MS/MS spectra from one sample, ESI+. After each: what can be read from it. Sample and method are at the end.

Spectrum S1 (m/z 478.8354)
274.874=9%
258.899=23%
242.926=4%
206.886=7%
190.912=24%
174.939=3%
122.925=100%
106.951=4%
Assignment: Reads as inorganic or metal-containing ion. Confidence 0.80. Retention time: 1.8 min.

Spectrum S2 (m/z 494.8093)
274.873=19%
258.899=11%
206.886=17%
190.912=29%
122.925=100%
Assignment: Reads as inorganic or metal-containing ion. Confidence 0.80. Retention time: 1.8 min.

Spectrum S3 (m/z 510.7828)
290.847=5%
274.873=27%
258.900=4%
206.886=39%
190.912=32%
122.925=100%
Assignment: Reads as inorganic or metal-containing ion. Confidence 0.80. Retention time: 1.8 min.

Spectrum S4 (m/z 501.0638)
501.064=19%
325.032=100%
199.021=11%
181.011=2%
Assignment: [M+Na]+ of C21H18O13; probably Quercetin-3-O-glucuronide, O=C(O)C1OC(Oc2c(-c3ccc(O)c(O)c3)oc3cc(O)cc(O)c3c2=O)C(O)C(O)C1O or a near isomer. Class: Flavonoids. Confidence 0.84. Retention time: 4.6 min.
Possible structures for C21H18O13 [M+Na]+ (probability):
- Quercetin-3-O-glucuronide, O=C(O)C1OC(Oc2c(-c3ccc(O)c(O)c3)oc3cc(O)cc(O)c3c2=O)C(O)C(O)C1O (0.84)
- other (0.16)
Peak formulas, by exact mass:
- m/z 199.021 C6H8NaO6+
- m/z 325.032 C15H10NaO7+ loss of C6H8O6
- m/z 501.064 C21H18NaO13+ (precursor)

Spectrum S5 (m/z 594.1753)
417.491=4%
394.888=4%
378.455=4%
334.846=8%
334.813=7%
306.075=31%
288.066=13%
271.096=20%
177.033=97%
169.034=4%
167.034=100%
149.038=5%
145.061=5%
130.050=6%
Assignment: Tentative formulas, best first: C34H28NO9+, score 0.54; C26H32N3O11S+, score 0.11. If C34H28NO9+: fragment formulas: 306.075 C18H12NO4+, 288.066 C18H10NO3+, 271.096 C16H15O4+, 167.034 C8H7O4+, 130.050 C5H8NO3+. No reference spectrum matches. Retention time: 4.7 min.

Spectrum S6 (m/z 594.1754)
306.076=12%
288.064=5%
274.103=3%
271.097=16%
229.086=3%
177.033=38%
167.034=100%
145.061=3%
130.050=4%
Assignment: Tentative formulas, best first: C26H32N3O11S+, score 0.10. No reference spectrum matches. Retention time: 4.7 min.

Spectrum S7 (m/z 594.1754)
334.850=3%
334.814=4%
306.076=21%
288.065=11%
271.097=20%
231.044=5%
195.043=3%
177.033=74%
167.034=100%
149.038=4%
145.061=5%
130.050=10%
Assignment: Low-mass fragments fit 130.050 C5H8NO3+. Tentative formulas, best first: C26H32N3O11S+, score 0.11. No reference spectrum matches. Retention time: 4.7 min.

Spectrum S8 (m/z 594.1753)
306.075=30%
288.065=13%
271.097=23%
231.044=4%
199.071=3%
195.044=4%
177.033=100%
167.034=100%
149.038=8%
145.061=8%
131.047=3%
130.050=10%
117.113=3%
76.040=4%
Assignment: Low-mass fragments fit 145.061 C5H9N2O3+, 130.050 C5H8NO3+. Tentative formulas, best first: C22H32N3O16+, score 0.09. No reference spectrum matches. Retention time: 4.7 min.

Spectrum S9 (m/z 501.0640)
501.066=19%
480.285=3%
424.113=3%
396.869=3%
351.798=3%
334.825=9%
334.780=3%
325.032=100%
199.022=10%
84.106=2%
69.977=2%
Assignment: Composition C21H18NaO13+; not identified further. This scan alone may not settle the call. Confidence 0.96. Retention time: 4.8 min.
Peak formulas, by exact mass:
- m/z 199.022 C6H8NaO6+
- m/z 325.032 C15H10NaO7+ loss of C6H8O6
- m/z 501.066 C21H18NaO13+ (precursor)

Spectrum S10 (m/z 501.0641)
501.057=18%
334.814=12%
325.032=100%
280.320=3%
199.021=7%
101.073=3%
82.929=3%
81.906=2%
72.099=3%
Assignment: [M+Na]+ of C21H18O13; probably Quercetin-3-O-glucuronide, O=C(O)C1OC(Oc2c(-c3ccc(O)c(O)c3)oc3cc(O)cc(O)c3c2=O)C(O)C(O)C1O or a near isomer. Class: Flavonoids. Confidence 0.82. Retention time: 4.8 min.
Possible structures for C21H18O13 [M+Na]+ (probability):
- Quercetin-3-O-glucuronide, O=C(O)C1OC(Oc2c(-c3ccc(O)c(O)c3)oc3cc(O)cc(O)c3c2=O)C(O)C(O)C1O (0.82)
- other (0.18)
Peak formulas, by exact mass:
- m/z 199.021 C6H8NaO6+
- m/z 325.032 C15H10NaO7+ loss of C6H8O6

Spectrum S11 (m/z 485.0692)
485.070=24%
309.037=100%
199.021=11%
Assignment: Tentatively Kaempferol 3-glucuronide, O=C(O)C1OC(Oc2c(-c3ccc(O)cc3)oc3cc(O)cc(O)c3c2=O)C(O)C(O)C1O or a related isomer (C21H18O12, [M+Na]+). Confidence 0.62. Retention time: 4.9 min.
Peak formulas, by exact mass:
- m/z 199.021 C6H8NaO6+
- m/z 309.037 C15H10NaO6+ loss of C6H8O6
- m/z 485.070 C21H18NaO12+ (precursor)

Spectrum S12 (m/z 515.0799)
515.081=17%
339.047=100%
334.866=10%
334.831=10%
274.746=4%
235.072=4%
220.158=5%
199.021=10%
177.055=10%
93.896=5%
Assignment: [M+Na]+ of C22H20O13; probably COc1cc(-c2oc3cc(O)cc(O)c3c(=O)c2OC2OC(C(=O)O)C(O)C(O)C2O)ccc1O or a near isomer. Confidence 0.71. Retention time: 4.9 min.
Possible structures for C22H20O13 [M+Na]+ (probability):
- COc1cc(-c2oc3cc(O)cc(O)c3c(=O)c2OC2OC(C(=O)O)C(O)C(O)C2O)ccc1O (0.13)
- other (0.87)
Peak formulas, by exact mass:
- m/z 177.055 C10H9O3+
- m/z 199.021 C6H8NaO6+
- m/z 339.047 C16H12NaO7+ loss of C6H8O6
- m/z 515.081 C22H20NaO13+ (precursor)

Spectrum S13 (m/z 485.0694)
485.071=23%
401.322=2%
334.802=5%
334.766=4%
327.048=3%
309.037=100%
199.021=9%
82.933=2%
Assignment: Tentatively Kaempferol 3-glucuronide, O=C(O)C1OC(Oc2c(-c3ccc(O)cc3)oc3cc(O)cc(O)c3c2=O)C(O)C(O)C1O or a related isomer (C21H18O12, [M+Na]+). Confidence 0.61. Retention time: 4.9 min.
Peak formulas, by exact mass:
- m/z 199.021 C6H8NaO6+
- m/z 309.037 C15H10NaO6+ loss of C6H8O6
- m/z 485.071 C21H18NaO12+ (precursor)

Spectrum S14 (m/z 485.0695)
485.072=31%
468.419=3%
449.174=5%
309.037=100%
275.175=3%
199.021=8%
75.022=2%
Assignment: Ion formula probably C21H18NaO12+. Confidence 0.85. Retention time: 4.9 min.
Possible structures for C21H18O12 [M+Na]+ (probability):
- kaempferol 5-O-glucuronide, O=C(O)C1OC(Oc2cc(O)cc3oc(-c4ccc(O)cc4)c(O)c(=O)c23)C(O)C(O)C1O (0.27)
- O=C(O)C1OC(Oc2c(-c3ccc(O)c(O)c3)oc3cccc(O)c3c2=O)C(O)C(O)C1O (0.10)
- other (0.63)
Peak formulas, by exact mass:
- m/z 199.021 C6H8NaO6+
- m/z 309.037 C15H10NaO6+ loss of C6H8O6
- m/z 485.072 C21H18NaO12+ (precursor)

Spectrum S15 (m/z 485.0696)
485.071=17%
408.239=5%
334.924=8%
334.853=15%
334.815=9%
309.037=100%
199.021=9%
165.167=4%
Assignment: Tentatively Kaempferol 3-glucuronide, O=C(O)C1OC(Oc2c(-c3ccc(O)cc3)oc3cc(O)cc(O)c3c2=O)C(O)C(O)C1O or a related isomer (C21H18O12, [M+Na]+). This scan alone may not settle the call. Confidence 0.57. Retention time: 5.0 min.
Peak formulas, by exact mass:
- m/z 199.021 C6H8NaO6+
- m/z 309.037 C15H10NaO6+ loss of C6H8O6
- m/z 485.071 C21H18NaO12+ (precursor)

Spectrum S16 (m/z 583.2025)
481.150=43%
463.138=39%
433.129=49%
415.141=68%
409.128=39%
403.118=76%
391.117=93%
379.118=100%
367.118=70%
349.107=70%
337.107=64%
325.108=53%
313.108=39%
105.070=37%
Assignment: Likely O=C(CCc1ccccc1)c1c(O)c(C2OC(CO)C(O)C(O)C2O)c(O)c(C2OC(CO)C(O)C(O)C2O)c1O (C27H34O14, [M+H]+). Retention time: 5.1 min.

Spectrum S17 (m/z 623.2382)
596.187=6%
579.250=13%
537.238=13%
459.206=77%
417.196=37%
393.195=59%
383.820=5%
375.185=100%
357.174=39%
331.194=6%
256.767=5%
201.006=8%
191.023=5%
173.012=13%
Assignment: Losses from the precursor: CO2 to 579.250, C3H2O3 to 537.238. Formula: undetermined. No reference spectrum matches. Retention time: 5.2 min.

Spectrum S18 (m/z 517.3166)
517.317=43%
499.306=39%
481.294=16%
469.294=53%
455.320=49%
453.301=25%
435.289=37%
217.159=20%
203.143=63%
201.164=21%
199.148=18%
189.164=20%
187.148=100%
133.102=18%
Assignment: Likely formula C30H44O7 ([M+H]+, ion C30H45O7+). Confidence 0.75. Retention time: 5.3 min.
Peak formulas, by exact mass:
- m/z 133.102 C10H13+
- m/z 187.148 C14H19+
- m/z 189.164 C14H21+
- m/z 199.148 C15H19+
- m/z 201.164 C15H21+
- m/z 203.143 C14H19O+
- m/z 217.159 C15H21O+
- m/z 435.289 C29H39O3+ loss of CH6O4
- m/z 453.301 C29H41O4+ loss of CH2O2 + H2O
- m/z 469.294 C29H41O5+ loss of CH4O2
- m/z 481.294 C30H41O5+ loss of 2 H2O
- m/z 499.306 C30H43O6+ loss of H2O
- m/z 517.317 C30H45O7+ (precursor)

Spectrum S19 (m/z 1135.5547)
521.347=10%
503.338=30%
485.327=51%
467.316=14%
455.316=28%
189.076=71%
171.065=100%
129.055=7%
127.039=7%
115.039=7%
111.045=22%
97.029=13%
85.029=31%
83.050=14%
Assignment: Tentatively CC(=O)OC1C(O)C(OC2C(OC(=O)C34CCC(C)(C)CC3C3=CCC5C6(C)CC(O)C(OC7OC(CO)C(O)C(O)C7O)C(CO)(CO)C6CCC5(C)C3(C)CC4O)OCC(O)C2O)OC(C)C1OC1OCC(O)C(O)C1O or a related isomer (C54H86O25, [M+H]+). Confidence 0.52. Retention time: 5.4 min.
Peak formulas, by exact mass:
- m/z 83.050 C5H7O+
- m/z 85.029 C4H5O2+
- m/z 97.029 C5H5O2+
- m/z 111.045 C6H7O2+
- m/z 115.039 C5H7O3+
- m/z 127.039 C6H7O3+
- m/z 129.055 C6H9O3+
- m/z 171.065 C8H11O4+
- m/z 189.076 C8H13O5+
- m/z 455.316 C29H43O4+
- m/z 467.316 C30H43O4+
- m/z 485.327 C30H45O5+
- m/z 503.338 C30H47O6+

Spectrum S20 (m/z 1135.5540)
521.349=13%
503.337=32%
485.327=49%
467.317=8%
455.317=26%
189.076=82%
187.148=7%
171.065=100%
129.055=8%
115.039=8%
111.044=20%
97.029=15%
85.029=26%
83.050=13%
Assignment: Tentatively CC(=O)OC1C(O)C(OC2C(OC(=O)C34CCC(C)(C)CC3C3=CCC5C6(C)CC(O)C(OC7OC(CO)C(O)C(O)C7O)C(CO)(CO)C6CCC5(C)C3(C)CC4O)OCC(O)C2O)OC(C)C1OC1OCC(O)C(O)C1O or a related isomer (C54H86O25, [M+H]+). Confidence 0.52. Retention time: 5.4 min.
Peak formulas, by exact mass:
- m/z 83.050 C5H7O+
- m/z 85.029 C4H5O2+
- m/z 97.029 C5H5O2+
- m/z 111.044 C6H7O2+
- m/z 115.039 C5H7O3+
- m/z 129.055 C6H9O3+
- m/z 171.065 C8H11O4+
- m/z 187.148 C14H19+
- m/z 189.076 C8H13O5+
- m/z 455.317 C29H43O4+
- m/z 467.317 C30H43O4+
- m/z 485.327 C30H45O5+
- m/z 503.337 C30H47O6+

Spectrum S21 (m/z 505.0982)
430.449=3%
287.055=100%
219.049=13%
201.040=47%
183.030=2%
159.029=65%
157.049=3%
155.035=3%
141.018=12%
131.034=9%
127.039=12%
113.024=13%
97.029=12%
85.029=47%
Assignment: Tentatively CC(=O)OC1C(Oc2c(-c3ccc(O)cc3)oc3cc(O)cc(O)c3c2=O)OC(C(=O)O)C(O)C1O or a related isomer (C23H20O13, [M+H]+). Class: Flavonoids. Confidence 0.52. Retention time: 5.5 min.
Possible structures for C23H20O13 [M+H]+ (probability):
- CC(=O)OC1C(Oc2c(-c3ccc(O)cc3)oc3cc(O)cc(O)c3c2=O)OC(C(=O)O)C(O)C1O (0.16)
- CC(=O)OC1C(O)C(Oc2c(-c3ccc(O)cc3)oc3cc(O)cc(O)c3c2=O)OC(C(=O)O)C1O (0.05)
- other (0.79)
Peak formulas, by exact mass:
- m/z 85.029 C4H5O2+
- m/z 97.029 C5H5O2+
- m/z 113.024 C5H5O3+
- m/z 127.039 C6H7O3+
- m/z 131.034 C5H7O4+
- m/z 141.018 C6H5O4+
- m/z 159.029 C6H7O5+
- m/z 201.040 C8H9O6+
- m/z 219.049 C8H11O7+
- m/z 287.055 C15H11O6+

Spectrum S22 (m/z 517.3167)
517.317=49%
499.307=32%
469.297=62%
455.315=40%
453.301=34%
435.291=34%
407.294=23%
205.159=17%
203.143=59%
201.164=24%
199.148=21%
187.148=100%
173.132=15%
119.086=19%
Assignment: Likely formula C30H44O7 ([M+H]+, ion C30H45O7+). Confidence 0.75. Retention time: 5.5 min.
Peak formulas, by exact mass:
- m/z 119.086 C9H11+
- m/z 173.132 C13H17+
- m/z 187.148 C14H19+
- m/z 199.148 C15H19+
- m/z 201.164 C15H21+
- m/z 203.143 C14H19O+
- m/z 205.159 C14H21O+
- m/z 407.294 C28H39O2+ loss of C2H6O5
- m/z 435.291 C29H39O3+ loss of CH6O4
- m/z 453.301 C29H41O4+ loss of CH2O2 + H2O
- m/z 455.315 C29H43O4+ loss of CH2O3
- m/z 469.297 C29H41O5+ loss of CH4O2
- m/z 499.307 C30H43O6+ loss of H2O
- m/z 517.317 C30H45O7+ (precursor)

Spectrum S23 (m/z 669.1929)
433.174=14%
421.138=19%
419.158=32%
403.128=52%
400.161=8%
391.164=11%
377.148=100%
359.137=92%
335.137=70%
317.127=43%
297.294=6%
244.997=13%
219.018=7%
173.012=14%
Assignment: Ion formula probably C30H35O17+. The selected precursor is its M+2 isotope peak. Retention time: 5.6 min.

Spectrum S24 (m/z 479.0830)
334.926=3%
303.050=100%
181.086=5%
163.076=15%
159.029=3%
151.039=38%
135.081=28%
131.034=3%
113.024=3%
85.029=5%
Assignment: Ion formula probably C21H19O13+. This scan alone may not settle the call. Confidence 0.55. Retention time: 5.7 min.
Possible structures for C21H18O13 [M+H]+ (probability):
- Quercetin-3-O-glucuronide, O=C(O)C1OC(Oc2c(-c3ccc(O)c(O)c3)oc3cc(O)cc(O)c3c2=O)C(O)C(O)C1O (0.32)
- quercetin-3'-glucuronide, O=C(O)C1OC(Oc2cc(-c3oc4cc(O)cc(O)c4c(=O)c3O)ccc2O)C(O)C(O)C1O (0.04)
- other (0.64)
Peak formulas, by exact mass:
- m/z 85.029 C4H5O2+
- m/z 135.081 C9H11O+
- m/z 151.039 C8H7O3+
- m/z 163.076 C10H11O2+
- m/z 181.086 C10H13O3+
- m/z 303.050 C15H11O7+ loss of C6H8O6

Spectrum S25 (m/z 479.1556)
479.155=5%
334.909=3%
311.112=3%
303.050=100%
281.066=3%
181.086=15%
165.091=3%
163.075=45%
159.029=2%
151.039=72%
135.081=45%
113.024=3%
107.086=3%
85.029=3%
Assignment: Ion formula probably C23H27O11+. This scan alone may not settle the call. Confidence 0.78. Retention time: 5.7 min.
Peak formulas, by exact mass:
- m/z 135.081 C9H11O+
- m/z 151.039 C8H7O3+
- m/z 163.075 C10H11O2+
- m/z 181.086 C10H13O3+
- m/z 303.050 C15H11O7+ loss of C8H16O4
- m/z 479.155 C23H27O11+ (precursor)

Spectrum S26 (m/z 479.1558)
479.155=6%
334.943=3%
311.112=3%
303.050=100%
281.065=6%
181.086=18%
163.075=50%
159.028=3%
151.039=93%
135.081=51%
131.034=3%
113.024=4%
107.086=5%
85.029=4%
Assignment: Ion formula probably C23H27O11+. This scan alone may not settle the call. Confidence 0.78. Retention time: 5.7 min.
Peak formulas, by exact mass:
- m/z 107.086 C8H11+
- m/z 113.024 C5H5O3+
- m/z 135.081 C9H11O+
- m/z 151.039 C8H7O3+
- m/z 163.075 C10H11O2+
- m/z 181.086 C10H13O3+
- m/z 281.065 C13H13O7+ loss of C10H14O4
- m/z 303.050 C15H11O7+ loss of C8H16O4
- m/z 479.155 C23H27O11+ (precursor)

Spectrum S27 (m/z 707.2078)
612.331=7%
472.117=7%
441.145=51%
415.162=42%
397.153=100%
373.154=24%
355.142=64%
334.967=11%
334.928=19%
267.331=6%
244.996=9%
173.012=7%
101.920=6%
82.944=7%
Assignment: Tentative formulas, best first: C35H35N2O14+, score 0.14. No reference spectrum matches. Retention time: 5.9 min.

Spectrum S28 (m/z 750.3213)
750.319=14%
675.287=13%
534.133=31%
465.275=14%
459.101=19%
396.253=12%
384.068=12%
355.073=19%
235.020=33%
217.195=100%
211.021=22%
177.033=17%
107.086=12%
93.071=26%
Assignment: Low-mass fragments fit 107.086 C8H11+, 93.071 C7H9+. Formula: undetermined. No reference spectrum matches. Retention time: 5.9 min.

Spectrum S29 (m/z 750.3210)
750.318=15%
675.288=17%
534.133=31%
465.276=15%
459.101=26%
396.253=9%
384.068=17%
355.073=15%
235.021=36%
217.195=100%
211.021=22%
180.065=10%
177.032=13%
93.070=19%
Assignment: Losses from the precursor: C2H5NO2 to 675.288. Low-mass fragments fit 93.070 C7H9+. Formula: undetermined. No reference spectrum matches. Retention time: 5.9 min.

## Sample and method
Sample origin: Elettaria cardamomum
Acquired on: Orbitrap Fusion
Setting: botanical garden, adult live plants
Material: leaf
Project: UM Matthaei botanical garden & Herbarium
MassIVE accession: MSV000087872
